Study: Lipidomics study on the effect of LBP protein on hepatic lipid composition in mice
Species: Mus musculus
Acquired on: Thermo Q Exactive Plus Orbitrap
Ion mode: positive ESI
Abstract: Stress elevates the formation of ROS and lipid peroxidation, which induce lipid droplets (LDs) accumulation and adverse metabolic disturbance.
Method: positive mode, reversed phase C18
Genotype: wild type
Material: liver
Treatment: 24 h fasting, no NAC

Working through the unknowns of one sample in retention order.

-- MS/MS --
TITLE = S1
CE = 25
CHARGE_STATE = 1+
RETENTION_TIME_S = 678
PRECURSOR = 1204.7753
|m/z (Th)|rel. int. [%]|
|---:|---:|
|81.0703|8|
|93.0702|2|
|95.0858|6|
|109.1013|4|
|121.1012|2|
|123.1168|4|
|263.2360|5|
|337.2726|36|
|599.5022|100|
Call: Tentative composition C63H116NO16P2+. Another ion of the same compound would help confirm this. Some main peaks are unassigned, so the spectrum may be mixed.

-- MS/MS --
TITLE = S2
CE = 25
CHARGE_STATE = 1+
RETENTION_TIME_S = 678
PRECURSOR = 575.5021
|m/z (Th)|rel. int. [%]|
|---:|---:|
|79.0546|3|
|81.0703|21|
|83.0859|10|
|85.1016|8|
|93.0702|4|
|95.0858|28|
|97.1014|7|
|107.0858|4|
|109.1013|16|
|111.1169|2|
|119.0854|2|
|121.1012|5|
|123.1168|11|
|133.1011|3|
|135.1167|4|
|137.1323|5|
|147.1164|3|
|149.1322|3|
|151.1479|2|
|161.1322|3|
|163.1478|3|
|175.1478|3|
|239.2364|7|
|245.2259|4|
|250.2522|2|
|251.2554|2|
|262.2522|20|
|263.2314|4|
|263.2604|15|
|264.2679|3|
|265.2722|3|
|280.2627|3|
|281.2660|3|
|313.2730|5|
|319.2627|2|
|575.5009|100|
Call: Low-mass fragments fit 163.1478 C12H19+, 161.1322 C12H17+, 151.1479 C11H19+, 149.1322 C11H17+, 147.1164 C11H15+, 137.1323 C10H17+, 135.1167 C10H15+, 133.1011 C10H13+, 123.1168 C9H15+, 121.1012 C9H13+, 119.0854 C9H11+, 111.1169 C8H15+, 109.1013 C8H13+, 107.0858 C8H11+, 97.1014 C7H13+, 95.0858 C7H11+, 93.0702 C7H9+, 85.1016 C6H13+, 83.0859 C6H11+, 81.0703 C6H9+, 79.0546 C6H7+. No formula scored well. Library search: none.

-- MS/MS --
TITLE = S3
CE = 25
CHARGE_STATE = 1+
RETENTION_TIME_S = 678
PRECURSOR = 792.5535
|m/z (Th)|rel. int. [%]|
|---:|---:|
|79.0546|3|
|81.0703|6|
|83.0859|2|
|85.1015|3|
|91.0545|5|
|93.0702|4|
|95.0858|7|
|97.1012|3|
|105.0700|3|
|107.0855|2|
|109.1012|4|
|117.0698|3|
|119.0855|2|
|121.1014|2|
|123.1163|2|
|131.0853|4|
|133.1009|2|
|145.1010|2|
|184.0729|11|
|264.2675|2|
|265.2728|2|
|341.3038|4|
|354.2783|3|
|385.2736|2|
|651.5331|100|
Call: Ion formula C45H79NO8P+; adduct and structure open.

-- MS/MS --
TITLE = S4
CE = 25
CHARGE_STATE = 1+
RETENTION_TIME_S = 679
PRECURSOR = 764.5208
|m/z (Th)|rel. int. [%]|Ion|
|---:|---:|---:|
|79.0548|3||
|81.0703|6|C6H9+|
|83.0495|3||
|83.0861|3||
|85.1017|3||
|91.0546|5|C7H7+|
|93.0701|4|C7H9+|
|95.0859|7|C7H11+|
|102.1280|83|C6H16N+|
|105.0700|3||
|107.0860|2||
|109.1014|4|C8H13+|
|117.0701|3||
|119.0854|4||
|121.1011|2||
|131.0856|4|C10H11+|
|133.1010|2||
|145.1015|3||
|159.1167|2||
|184.0730|33|C5H15NO4P+|
|185.0764|10||
|186.0775|5||
|239.2358|3||
|264.2675|5||
|313.2731|5|C19H37O3+|
|354.2793|2||
|385.2736|3||
|419.3150|3||
|623.5025|100||
Call: Ion formula C43H75NO8P+; adduct and structure open.

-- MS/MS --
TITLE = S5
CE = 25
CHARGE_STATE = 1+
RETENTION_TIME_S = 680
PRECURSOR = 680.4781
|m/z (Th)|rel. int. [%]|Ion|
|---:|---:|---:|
|81.0703|15|C6H9+|
|83.0861|6|C6H11+|
|88.1125|9||
|93.0701|4||
|95.0861|11|C7H11+|
|97.1015|7|C7H13+|
|101.0406|10||
|109.1012|10|C8H13+|
|121.1012|7|C9H13+|
|123.1170|3||
|135.1167|5|C10H15+|
|137.1327|3||
|149.1323|4||
|163.1479|4||
|175.1483|3||
|245.2266|5|C18H29+|
|247.2412|5||
|263.2367|8|C18H31O+|
|265.2515|10||
|298.2740|6||
|301.2282|5||
|316.2813|10||
|337.2727|100||
|339.2884|25||
|357.2822|3||
|381.2803|15||
|383.2960|18||
|439.2035|7|C26H32O4P+|
|495.2654|65|C30H40O4P+|
|512.2462|3||
|551.2299|3||
|551.3275|87|C34H48O4P+|
|607.3908|73|C38H56O4P+ (loss of C4H11N)|
|645.5413|16||
|662.6112|11||
|663.4509|43||
Call: Tentative composition C42H67NO4P+.

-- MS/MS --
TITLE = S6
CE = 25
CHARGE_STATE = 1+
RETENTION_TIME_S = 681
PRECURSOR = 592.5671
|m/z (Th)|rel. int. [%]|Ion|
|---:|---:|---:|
|250.2529|10|C17H32N+|
|262.2523|100|C18H32N+|
|264.2679|17|C18H34N+|
|280.2630|15|C18H34NO+|
|282.2782|2||
|312.3248|2||
|556.5440|4||
|574.5552|12|C38H72NO2+ (loss of H2O)|
Call: Likely the lipid Cer 38:2;O2 (C38H73NO3, [M+H]+).

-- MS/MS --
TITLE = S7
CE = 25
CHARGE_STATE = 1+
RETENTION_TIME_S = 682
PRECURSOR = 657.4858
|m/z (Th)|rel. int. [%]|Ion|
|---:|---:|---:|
|81.0701|53|C6H9+|
|83.0860|32|C6H11+|
|95.0859|62|C7H11+|
|109.0659|20|C7H9O+|
|109.1014|47|C8H13+|
|121.1013|35|C9H13+|
|123.1163|24|C9H15+|
|144.9152|26||
|216.1455|21||
|301.2218|72||
|341.3006|26||
|342.3057|34||
|540.4415|22||
|552.4500|20||
|602.8711|22||
|657.4794|100|C39H70KO5+ precursor|
Call: Tentative composition C39H70KO5+. Another ion of the same compound would help confirm this.

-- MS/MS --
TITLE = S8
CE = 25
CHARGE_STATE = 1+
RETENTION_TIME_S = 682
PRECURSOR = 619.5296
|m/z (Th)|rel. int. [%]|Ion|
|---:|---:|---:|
|81.0703|22|C6H9+|
|83.0859|14|C6H11+|
|85.1015|6|C6H13+|
|93.0702|6|C7H9+|
|95.0858|28|C7H11+|
|97.1014|16|C7H13+|
|107.0857|7|C8H11+|
|109.1013|20|C8H13+|
|111.1168|7|C8H15+|
|121.1012|13|C9H13+|
|123.1168|11|C9H15+|
|133.1009|6|C10H13+|
|135.1167|12|C10H15+|
|137.1322|7|C10H17+|
|147.1165|6|C11H15+|
|149.1323|9|C11H17+|
|163.1478|8|C12H19+|
|177.1638|7|C13H21+|
|261.2213|8|C18H29O+|
|263.2310|6||
|264.2680|10||
|265.2751|7||
|271.2416|11|C20H31+|
|289.2516|35||
|313.2729|57|C19H37O3+|
|335.2575|6|C21H35O3+|
|337.2724|16||
|339.2885|16|C21H39O3+|
|341.3049|12|C21H41O3+|
|345.2781|7|C23H37O2+|
|363.2886|29|C23H39O3+|
|509.4716|6|C36H61O+|
|527.4815|34|C36H63O2+ (loss of C3H8O3)|
|545.4913|24||
|601.5169|65||
|619.5288|100|C39H71O5+ precursor|
Call: Tentative composition C39H71O5+.

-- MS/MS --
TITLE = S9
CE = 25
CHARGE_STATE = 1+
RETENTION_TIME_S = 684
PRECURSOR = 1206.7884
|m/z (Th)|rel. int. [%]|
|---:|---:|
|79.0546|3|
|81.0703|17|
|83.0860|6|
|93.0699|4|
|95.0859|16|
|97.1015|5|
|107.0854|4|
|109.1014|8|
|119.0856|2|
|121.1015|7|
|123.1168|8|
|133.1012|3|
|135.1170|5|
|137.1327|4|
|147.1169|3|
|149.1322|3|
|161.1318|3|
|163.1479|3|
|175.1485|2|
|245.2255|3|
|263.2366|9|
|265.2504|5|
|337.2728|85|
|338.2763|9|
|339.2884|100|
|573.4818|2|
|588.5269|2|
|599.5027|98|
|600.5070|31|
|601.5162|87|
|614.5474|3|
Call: Tentative composition C63H118NO16P2+.

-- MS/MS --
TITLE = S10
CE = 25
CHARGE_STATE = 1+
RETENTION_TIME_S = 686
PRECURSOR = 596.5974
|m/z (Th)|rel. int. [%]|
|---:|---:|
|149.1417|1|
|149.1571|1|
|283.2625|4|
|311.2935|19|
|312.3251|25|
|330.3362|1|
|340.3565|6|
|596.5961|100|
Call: Tentative composition C38H78NO3+. This spectrum alone may not be enough to confirm it.

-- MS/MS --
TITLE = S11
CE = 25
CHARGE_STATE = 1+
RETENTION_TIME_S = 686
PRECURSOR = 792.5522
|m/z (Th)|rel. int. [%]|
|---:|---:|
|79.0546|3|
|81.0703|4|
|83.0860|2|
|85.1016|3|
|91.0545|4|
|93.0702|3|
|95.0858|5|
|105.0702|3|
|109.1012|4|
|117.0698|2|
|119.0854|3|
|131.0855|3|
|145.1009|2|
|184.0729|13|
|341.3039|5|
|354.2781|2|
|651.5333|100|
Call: Ion formula C45H79NO8P+; adduct and structure open.

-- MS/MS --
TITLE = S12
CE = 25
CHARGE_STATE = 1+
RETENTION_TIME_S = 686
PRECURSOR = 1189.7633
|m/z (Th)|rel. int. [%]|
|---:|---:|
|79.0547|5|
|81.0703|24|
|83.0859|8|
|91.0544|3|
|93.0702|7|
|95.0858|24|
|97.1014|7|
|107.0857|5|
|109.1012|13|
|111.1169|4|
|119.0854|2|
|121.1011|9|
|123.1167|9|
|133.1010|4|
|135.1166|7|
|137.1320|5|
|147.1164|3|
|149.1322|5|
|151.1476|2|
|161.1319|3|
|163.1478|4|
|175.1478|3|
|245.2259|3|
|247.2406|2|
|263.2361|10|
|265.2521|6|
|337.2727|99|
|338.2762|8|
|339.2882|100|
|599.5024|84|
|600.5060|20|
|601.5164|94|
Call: Low-mass fragments fit 149.1322 C11H17+, 135.1166 C10H15+, 123.1167 C9H15+, 121.1011 C9H13+, 109.1012 C8H13+, 107.0857 C8H11+, 97.1014 C7H13+, 95.0858 C7H11+, 93.0702 C7H9+, 83.0859 C6H11+, 81.0703 C6H9+. No formula scored well. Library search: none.

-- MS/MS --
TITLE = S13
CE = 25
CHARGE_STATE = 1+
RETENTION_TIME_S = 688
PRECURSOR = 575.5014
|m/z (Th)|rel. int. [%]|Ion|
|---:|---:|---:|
|79.0548|2|C6H7+|
|81.0703|22|C6H9+|
|83.0859|10|C6H11+|
|85.1016|9|C6H13+|
|91.0544|2|C7H7+|
|93.0701|4|C7H9+|
|95.0858|26|C7H11+|
|97.1014|7|C7H13+|
|99.0805|1|C6H11O+|
|105.0700|1|C8H9+|
|107.0857|4|C8H11+|
|109.1013|16|C8H13+|
|111.1168|2|C8H15+|
|119.0856|2|C9H11+|
|121.1012|4|C9H13+|
|123.1168|10|C9H15+|
|133.1010|3|C10H13+|
|135.1165|4|C10H15+|
|137.1323|5|C10H17+|
|147.1168|3|C11H15+|
|149.1323|3|C11H17+|
|151.1473|2||
|161.1323|3|C12H17+|
|163.1482|3|C12H19+|
|165.1639|1|C12H21+|
|175.1478|2|C13H19+|
|221.2259|1|C16H29+|
|239.2366|7|C16H31O+|
|245.2260|3|C18H29+|
|262.2524|6||
|263.2360|6||
|263.2586|4||
|305.1366|2||
|313.2729|5||
|319.2632|2|C21H35O2+|
|575.5016|100|C37H67O4+ precursor|
Call: Likely formula C37H68O5 ([M+H-H2O]+, ion C37H67O4+). This scan alone may not settle the call.

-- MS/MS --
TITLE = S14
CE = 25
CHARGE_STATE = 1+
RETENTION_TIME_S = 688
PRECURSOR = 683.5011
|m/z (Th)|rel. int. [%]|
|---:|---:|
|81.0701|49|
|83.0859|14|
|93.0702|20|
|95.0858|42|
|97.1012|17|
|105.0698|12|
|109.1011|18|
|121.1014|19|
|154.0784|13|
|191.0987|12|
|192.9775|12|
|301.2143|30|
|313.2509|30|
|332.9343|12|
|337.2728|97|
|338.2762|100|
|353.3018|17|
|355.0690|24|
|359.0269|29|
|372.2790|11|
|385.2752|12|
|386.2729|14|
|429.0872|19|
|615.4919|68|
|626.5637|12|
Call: Tentative composition C41H72KO5+. Another ion of the same compound would help confirm this.

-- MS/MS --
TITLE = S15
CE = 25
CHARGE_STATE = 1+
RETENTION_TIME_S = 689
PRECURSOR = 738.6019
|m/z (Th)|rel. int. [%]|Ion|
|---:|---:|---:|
|79.0548|16|C6H7+|
|81.0703|36|C6H9+|
|83.0859|10|C6H11+|
|91.0545|21|C7H7+|
|93.0703|27|C7H9+|
|95.0859|34|C7H11+|
|105.0702|21|C8H9+|
|107.0858|17|C8H11+|
|109.1014|17|C8H13+|
|117.0700|10|C9H9+|
|119.0854|27|C9H11+|
|121.1012|28|C9H13+|
|123.1169|8|C9H15+|
|131.0855|22|C10H11+|
|133.1008|25|C10H13+|
|135.1167|17|C10H15+|
|145.1014|16|C11H13+|
|147.1160|16||
|149.1324|8|C11H17+|
|157.1013|9|C12H13+|
|161.1323|10|C12H17+|
|171.1166|11|C13H15+|
|173.1325|10|C13H17+|
|175.1481|13|C13H19+|
|185.1326|10|C14H17+|
|189.1638|9|C14H21+|
|201.1637|10|C15H21+|
|203.1792|32|C15H23+|
|264.2687|27|C18H34N+|
|269.2260|20|C20H29+|
|287.2367|10|C20H31O+|
|343.2995|13|C24H39O+|
|361.2728|24|C23H37O3+|
|389.3032|19||
|417.3357|100|C27H45O3+|
|703.5645|8|C47H75O4+ (loss of H2O + NH3)|
Call: Tentative composition C47H80NO5+.
